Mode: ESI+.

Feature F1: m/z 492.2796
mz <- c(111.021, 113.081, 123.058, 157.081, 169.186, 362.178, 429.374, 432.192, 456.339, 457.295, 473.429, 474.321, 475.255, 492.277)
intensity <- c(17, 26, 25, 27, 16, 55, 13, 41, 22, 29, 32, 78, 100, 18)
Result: Ion formula C23H42NO10+; adduct and structure open. This scan alone may not settle the call. Much of the strong signal is not assigned to this ion. tR 4.5 min.

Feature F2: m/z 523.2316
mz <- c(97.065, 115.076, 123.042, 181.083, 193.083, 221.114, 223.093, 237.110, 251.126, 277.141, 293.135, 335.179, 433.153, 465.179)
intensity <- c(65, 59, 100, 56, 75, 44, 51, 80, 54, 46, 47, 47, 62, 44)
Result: Fragments with one fitting formula: 115.076 C6H11O2+, 97.065 C6H9O+. tR 4.5 min.

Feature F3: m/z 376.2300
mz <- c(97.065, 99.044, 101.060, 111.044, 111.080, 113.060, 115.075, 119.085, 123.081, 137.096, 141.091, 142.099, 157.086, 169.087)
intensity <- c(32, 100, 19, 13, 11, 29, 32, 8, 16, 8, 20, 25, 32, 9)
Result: Tentative formulas, best first: C16H35NNaO7+ 0.75. The first would be C16H35NO7 as [M+Na]+. Under C16H35NNaO7+: assigned ions: 169.087 C9H13O3+, 157.086 C8H13O3+, 141.091 C8H13O2+, 137.096 C9H13O+, 123.081 C8H11O+, 119.085 C9H11+, 115.075 C6H11O2+, 113.060 C6H9O2+, 111.080 C7H11O+, 111.044 C6H7O2+, 101.060 C5H9O2+, 99.044 C5H7O2+, 97.065 C6H9O+. tR 4.5 min.

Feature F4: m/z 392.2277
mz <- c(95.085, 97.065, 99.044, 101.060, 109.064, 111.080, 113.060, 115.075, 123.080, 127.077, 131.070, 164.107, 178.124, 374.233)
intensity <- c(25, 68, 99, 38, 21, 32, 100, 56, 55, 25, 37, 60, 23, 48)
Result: Tentative formulas, best first: C18H34NO8+ 0.49. Fragments with one fitting formula: 164.107 C10H14NO+, 131.070 C6H11O3+, 123.080 C8H11O+, 115.075 C6H11O2+, 113.060 C6H9O2+, 111.080 C7H11O+, 109.064 C7H9O+, 101.060 C5H9O2+, 99.044 C5H7O2+, 97.065 C6H9O+, 95.085 C7H11+. tR 4.6 min.

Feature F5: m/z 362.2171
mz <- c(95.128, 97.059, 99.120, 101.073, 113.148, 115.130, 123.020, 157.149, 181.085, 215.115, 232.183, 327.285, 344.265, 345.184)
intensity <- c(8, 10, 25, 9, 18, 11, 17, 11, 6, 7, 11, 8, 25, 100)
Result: Tentative composition C17H32NO7+. This scan alone may not settle the call. Much of the strong signal is not assigned to this ion. tR 4.6 min.

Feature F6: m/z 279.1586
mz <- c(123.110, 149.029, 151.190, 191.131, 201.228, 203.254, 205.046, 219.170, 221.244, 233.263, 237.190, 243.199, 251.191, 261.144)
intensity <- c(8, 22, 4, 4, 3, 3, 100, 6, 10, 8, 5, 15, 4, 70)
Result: Ion formula C16H23O4+; adduct and structure open. This scan alone may not settle the call. Much of the strong signal is not assigned to this ion. tR 4.6 min.

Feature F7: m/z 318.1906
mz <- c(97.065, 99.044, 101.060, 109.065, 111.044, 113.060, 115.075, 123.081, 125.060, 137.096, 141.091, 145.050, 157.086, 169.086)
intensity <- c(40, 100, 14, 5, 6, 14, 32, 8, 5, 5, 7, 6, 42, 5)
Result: Likely formula C15H24O6 ([M+NH4]+, ion C15H28NO6+). Confidence 0.87. tR 4.7 min.
Ranked candidates for C15H24O6 [M+NH4]+: CC=COC1C(C2COC(C)(C)O2)OC2OC(C)(C)OC21: 11%; other: 89%
Annotated peaks: m/z 97.065 C6H9O+; m/z 99.044 C5H7O2+; m/z 101.060 C5H9O2+; m/z 109.065 C7H9O+; m/z 111.044 C6H7O2+; m/z 113.060 C6H9O2+; m/z 115.075 C6H11O2+; m/z 123.081 C8H11O+ (loss of C7H17NO5); m/z 125.060 C7H9O2+ (loss of C8H19NO4); m/z 137.096 C9H13O+ (loss of C6H15NO5); m/z 141.091 C8H13O2+ (loss of C7H15NO4); m/z 145.050 C6H9O4+ (loss of C9H19NO2); m/z 157.086 C8H13O3+ (loss of C7H15NO3); m/z 169.086 C9H13O3+ (loss of C6H15NO3)

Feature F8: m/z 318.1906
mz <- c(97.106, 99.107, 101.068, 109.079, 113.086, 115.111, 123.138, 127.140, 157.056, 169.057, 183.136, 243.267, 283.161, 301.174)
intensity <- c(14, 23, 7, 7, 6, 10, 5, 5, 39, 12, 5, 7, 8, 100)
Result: Ion formula C15H28NO6+; adduct and structure open. This scan alone may not settle the call. Much of the strong signal is not assigned to this ion. tR 4.7 min.

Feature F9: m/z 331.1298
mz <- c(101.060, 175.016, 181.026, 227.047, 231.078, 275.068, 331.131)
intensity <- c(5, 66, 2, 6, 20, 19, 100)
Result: Tentative composition C15H24O6P+. Confidence 0.50. tR 4.7 min.
Ranked candidates for C15H23O6P [M+H]+: CCCCOP(=O)(OCC1(CO)COC1)Oc1ccccc1 (in silico): 15%; other: 85%
Annotated peaks: m/z 101.060 C5H9O2+; m/z 175.016 C6H8O4P+ (loss of C9H16O2); m/z 227.047 C10H12O4P+ (loss of C5H12O2); m/z 231.078 C10H16O4P+ (loss of C5H8O2); m/z 275.068 C11H16O6P+ (loss of C4H8); m/z 331.131 C15H24O6P+ precursor

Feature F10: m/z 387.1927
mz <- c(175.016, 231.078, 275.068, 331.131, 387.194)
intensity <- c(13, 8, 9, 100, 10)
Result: Tentative formulas, best first: C19H32O6P+ 0.21. Losses from the precursor: C4H8 to 331.131. tR 4.7 min.

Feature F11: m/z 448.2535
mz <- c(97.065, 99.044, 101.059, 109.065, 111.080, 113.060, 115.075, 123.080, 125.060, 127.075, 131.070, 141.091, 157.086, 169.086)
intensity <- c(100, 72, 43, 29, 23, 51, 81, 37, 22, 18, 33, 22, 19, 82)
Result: Tentative composition C21H38NO9+. Confidence 0.59. tR 4.7 min.
Annotated peaks: m/z 97.065 C6H9O+; m/z 99.044 C5H7O2+; m/z 101.059 C5H9O2+; m/z 109.065 C7H9O+; m/z 111.080 C7H11O+; m/z 113.060 C6H9O2+; m/z 115.075 C6H11O2+; m/z 123.080 C8H11O+; m/z 125.060 C7H9O2+; m/z 127.075 C7H11O2+; m/z 131.070 C6H11O3+; m/z 141.091 C8H13O2+; m/z 157.086 C8H13O3+; m/z 169.086 C9H13O3+

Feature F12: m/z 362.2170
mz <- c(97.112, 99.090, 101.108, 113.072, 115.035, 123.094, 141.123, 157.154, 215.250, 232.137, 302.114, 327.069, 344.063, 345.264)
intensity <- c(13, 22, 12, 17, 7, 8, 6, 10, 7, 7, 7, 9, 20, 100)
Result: Tentative composition C17H32NO7+. This scan alone may not settle the call. Much of the strong signal is not assigned to this ion. tR 4.8 min.

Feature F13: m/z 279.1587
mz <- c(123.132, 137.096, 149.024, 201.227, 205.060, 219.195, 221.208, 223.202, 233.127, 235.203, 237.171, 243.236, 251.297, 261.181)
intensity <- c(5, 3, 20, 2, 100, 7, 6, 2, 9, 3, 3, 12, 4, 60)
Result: Tentative composition C16H23O4+. Much of the strong signal is not assigned to this ion. tR 4.8 min.

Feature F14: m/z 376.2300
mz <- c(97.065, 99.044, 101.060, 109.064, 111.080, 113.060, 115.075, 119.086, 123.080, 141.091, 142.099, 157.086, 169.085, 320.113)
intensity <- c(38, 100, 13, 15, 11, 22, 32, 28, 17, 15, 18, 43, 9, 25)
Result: Likely formula C18H30O7 ([M+NH4]+, ion C18H34NO7+). Confidence 0.78. tR 4.8 min.
Annotated peaks: m/z 97.065 C6H9O+; m/z 99.044 C5H7O2+; m/z 101.060 C5H9O2+; m/z 109.064 C7H9O+; m/z 111.080 C7H11O+; m/z 113.060 C6H9O2+; m/z 115.075 C6H11O2+; m/z 119.086 C9H11+; m/z 123.080 C8H11O+; m/z 141.091 C8H13O2+; m/z 157.086 C8H13O3+; m/z 169.085 C9H13O3+

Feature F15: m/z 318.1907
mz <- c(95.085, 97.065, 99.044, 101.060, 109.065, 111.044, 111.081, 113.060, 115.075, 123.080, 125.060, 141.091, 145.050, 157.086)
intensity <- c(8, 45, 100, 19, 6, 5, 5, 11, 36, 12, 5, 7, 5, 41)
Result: Likely formula C15H24O6 ([M+NH4]+, ion C15H28NO6+). Confidence 0.88. tR 4.8 min.
Ranked candidates for C15H24O6 [M+NH4]+: CC=COC1C(C2COC(C)(C)O2)OC2OC(C)(C)OC21: 11%; other: 89%
Annotated peaks: m/z 95.085 C7H11+; m/z 97.065 C6H9O+; m/z 99.044 C5H7O2+; m/z 101.060 C5H9O2+; m/z 109.065 C7H9O+; m/z 111.044 C6H7O2+; m/z 111.081 C7H11O+; m/z 113.060 C6H9O2+; m/z 115.075 C6H11O2+; m/z 123.080 C8H11O+ (loss of C7H17NO5); m/z 125.060 C7H9O2+ (loss of C8H19NO4); m/z 141.091 C8H13O2+ (loss of C7H15NO4); m/z 145.050 C6H9O4+ (loss of C9H19NO2); m/z 157.086 C8H13O3+ (loss of C7H15NO3)

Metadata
Source: Homo sapiens
MS platform: LTQ Orbitrap Velos
Method: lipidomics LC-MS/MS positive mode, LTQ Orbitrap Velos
Treatment: mock infection (no virus)
Material: hepatocarcinoma cell line cells
Extract: chloroform/methanol lipid phase (MPLEx)
Time: 0 h
Dataset: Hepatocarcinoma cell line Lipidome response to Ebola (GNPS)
Tags: omics, lipidomics, Ebola
MassIVE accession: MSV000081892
